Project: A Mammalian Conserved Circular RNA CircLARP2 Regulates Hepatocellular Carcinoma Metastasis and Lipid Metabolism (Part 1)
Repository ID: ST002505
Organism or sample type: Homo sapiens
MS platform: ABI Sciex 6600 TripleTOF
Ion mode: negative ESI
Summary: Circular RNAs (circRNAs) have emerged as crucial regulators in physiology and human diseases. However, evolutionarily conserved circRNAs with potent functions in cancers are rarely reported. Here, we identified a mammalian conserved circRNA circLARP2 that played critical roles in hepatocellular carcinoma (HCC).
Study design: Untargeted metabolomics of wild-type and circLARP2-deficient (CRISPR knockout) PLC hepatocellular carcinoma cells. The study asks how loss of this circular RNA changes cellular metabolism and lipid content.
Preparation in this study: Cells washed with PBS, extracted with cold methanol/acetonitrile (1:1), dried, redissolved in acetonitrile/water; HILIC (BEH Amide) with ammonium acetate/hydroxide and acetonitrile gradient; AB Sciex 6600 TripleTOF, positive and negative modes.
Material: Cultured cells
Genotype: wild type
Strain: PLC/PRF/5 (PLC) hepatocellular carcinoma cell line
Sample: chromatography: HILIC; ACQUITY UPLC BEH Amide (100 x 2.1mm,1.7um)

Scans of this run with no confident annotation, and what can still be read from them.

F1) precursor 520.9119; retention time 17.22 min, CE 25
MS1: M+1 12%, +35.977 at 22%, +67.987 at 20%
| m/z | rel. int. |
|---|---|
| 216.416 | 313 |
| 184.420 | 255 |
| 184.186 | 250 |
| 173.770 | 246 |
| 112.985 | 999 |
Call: Reads as inorganic or metal-containing ion. A better scan would help confirm this. Confidence 0.78.

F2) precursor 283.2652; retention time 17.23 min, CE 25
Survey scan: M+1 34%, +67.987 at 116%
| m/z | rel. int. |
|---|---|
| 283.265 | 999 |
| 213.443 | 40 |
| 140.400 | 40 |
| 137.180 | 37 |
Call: Ion formula probably C18H35O2-. A better scan would help confirm this.

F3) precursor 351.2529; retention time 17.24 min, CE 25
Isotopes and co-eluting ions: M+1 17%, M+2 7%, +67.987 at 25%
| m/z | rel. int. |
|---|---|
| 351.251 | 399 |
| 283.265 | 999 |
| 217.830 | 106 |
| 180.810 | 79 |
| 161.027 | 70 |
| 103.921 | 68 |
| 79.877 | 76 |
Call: Ion formula probably C19H36NaO4-. This ion alone may not settle the call. Confidence 0.88.
Fragment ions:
283.265 = C18H35O2- (CHNaO2 lost)
351.251 = C19H36NaO4- precursor

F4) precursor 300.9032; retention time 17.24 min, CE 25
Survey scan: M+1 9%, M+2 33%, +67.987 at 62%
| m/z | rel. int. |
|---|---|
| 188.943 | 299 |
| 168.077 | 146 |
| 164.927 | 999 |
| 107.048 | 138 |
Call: Reads as inorganic or metal-containing ion. Confidence 0.65.

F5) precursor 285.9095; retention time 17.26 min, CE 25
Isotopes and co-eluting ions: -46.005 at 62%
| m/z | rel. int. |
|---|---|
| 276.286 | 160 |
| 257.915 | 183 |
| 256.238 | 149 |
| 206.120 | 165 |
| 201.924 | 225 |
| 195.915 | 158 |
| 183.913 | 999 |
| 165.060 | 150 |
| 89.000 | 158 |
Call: Reads as inorganic or metal-containing ion. Confidence 0.80.

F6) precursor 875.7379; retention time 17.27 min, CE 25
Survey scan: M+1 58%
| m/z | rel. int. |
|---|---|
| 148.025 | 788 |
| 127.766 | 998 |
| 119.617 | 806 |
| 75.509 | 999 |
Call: Ion formula probably C54H99O8-. A better scan would help confirm this. Some main peaks are unassigned, so the spectrum may be mixed.

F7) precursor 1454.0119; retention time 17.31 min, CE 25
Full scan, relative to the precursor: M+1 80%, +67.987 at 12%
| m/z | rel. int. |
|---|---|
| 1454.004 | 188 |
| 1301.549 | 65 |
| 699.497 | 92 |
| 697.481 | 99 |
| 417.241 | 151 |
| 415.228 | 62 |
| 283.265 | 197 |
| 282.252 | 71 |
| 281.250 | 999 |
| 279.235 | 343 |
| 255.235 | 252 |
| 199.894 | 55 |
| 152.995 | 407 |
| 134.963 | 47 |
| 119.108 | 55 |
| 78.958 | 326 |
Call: Ion C81H147O17P2-, likely [M-H]- of C81H148O17P2; structure open. Likely class: Glycerophospholipids. A better scan would help confirm this. Confidence 0.72.
Fragment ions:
119.108 = C6H15O2-
255.235 = C16H31O2-
281.250 = C18H33O2-
283.265 = C18H35O2-
415.228 = C21H36O6P-
1454.004 = C81H147O17P2- precursor

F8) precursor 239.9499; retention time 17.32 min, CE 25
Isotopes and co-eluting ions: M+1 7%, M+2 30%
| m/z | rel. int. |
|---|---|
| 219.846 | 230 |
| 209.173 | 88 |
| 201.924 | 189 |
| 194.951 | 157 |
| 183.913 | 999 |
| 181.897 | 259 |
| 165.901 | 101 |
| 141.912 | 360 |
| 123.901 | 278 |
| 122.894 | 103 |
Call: Reads as inorganic or metal-containing ion. Confidence 0.80.

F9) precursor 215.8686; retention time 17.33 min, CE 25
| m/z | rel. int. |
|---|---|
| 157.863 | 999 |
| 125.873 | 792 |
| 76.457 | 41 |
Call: Reads as inorganic or metal-containing ion. A better scan would help confirm this. Confidence 0.78.

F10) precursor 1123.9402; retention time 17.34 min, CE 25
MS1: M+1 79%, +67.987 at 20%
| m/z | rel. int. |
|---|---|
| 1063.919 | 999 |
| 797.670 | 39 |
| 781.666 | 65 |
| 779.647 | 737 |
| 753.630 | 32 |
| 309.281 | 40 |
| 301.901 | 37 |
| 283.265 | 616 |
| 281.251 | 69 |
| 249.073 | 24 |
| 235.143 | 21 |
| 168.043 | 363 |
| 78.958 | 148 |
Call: Ion formula probably C66H128N2O9P-. Confidence 0.67.
Chance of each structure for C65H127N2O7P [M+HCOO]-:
CCCCCCCCC=CCCCCCCCCCCCCCC(=O)NC(COP(=O)([O-])OCC[N+](C)(C)C)C(C=CCCCCCCCCCCCCC)OC(=O)CCCCCCCCCCCCCCCCC: 11%
CCCCCCCCC=CCCCCCCCCCCCCCCCC(=O)NC(COP(=O)([O-])OCC[N+](C)(C)C)C(C=CCCCCCCCCCCC)OC(=O)CCCCCCCCCCCCCCCCC: 8%
none of these: 81%
Fragment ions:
78.958 = O3P-
168.043 = C4H11NO4P-
283.265 = C18H35O2-
309.281 = C20H37O2-
779.647 = C46H88N2O5P-
1063.919 = C64H124N2O7P- (C2H4O2 lost)

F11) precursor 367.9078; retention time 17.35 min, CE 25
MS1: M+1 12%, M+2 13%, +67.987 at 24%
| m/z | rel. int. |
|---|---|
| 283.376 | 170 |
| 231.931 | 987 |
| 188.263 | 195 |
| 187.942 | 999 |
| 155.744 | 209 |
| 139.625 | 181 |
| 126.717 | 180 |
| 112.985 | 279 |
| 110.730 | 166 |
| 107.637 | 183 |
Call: Reads as inorganic or metal-containing ion. Confidence 0.80.

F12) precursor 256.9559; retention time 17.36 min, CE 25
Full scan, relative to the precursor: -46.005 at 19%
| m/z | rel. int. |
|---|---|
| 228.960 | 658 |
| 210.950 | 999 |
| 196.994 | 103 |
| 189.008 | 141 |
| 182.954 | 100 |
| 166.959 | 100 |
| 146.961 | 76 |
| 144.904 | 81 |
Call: Reads as inorganic or metal-containing ion. Confidence 0.80.

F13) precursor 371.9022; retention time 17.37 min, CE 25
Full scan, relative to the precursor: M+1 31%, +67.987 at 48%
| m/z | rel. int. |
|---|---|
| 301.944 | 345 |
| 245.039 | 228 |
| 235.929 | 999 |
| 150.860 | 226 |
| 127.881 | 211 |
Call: Reads as inorganic or metal-containing ion. Confidence 0.65.

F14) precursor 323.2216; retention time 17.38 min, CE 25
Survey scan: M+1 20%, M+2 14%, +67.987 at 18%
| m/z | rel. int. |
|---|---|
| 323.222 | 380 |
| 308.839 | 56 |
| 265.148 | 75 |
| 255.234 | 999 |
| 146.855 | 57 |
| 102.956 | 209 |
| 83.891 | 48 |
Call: Ion formula probably C17H32NaO4-. This ion alone may not settle the call. Confidence 0.87.
Fragment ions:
255.234 = C16H31O2- (CHNaO2 lost)
323.222 = C17H32NaO4- precursor

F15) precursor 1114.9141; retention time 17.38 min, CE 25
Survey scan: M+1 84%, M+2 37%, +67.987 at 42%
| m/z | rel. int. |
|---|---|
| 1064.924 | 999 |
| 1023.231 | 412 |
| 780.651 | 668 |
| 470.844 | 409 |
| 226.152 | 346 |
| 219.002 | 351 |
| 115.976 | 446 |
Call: Ion formula probably C72H121O8-. The selected precursor is its M+1 isotope peak.

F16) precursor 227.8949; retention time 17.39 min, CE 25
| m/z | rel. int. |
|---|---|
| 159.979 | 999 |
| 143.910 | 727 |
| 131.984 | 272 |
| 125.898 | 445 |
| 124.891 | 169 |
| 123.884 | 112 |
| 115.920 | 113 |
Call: Reads as inorganic or metal-containing ion. Confidence 0.80.

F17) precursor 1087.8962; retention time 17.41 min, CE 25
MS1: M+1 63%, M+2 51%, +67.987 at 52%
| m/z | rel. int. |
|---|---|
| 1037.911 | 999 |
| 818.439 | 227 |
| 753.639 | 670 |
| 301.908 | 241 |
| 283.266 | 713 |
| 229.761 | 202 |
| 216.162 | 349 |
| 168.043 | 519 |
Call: Ion formula probably C70H119O8-. A better scan would help confirm this. Some main peaks are unassigned, so the spectrum may be mixed.

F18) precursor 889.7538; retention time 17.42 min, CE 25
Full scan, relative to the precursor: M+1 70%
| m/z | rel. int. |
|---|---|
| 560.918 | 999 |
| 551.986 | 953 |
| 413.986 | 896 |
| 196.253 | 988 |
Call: Ion formula probably C55H101O8-. A better scan would help confirm this. Some main peaks are unassigned, so the spectrum may be mixed.

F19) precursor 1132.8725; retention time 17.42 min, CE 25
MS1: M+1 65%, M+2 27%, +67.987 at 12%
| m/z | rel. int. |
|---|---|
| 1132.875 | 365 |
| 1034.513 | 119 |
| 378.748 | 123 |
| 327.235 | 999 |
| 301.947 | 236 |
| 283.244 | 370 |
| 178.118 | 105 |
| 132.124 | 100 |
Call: Ion C70H119NO8P-, likely [M-H]- of C70H120NO8P; structure open. A better scan would help confirm this. Confidence 0.76.
Fragment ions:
283.244 = C21H31-
327.235 = C22H31O2-
1132.875 = C70H119NO8P- precursor
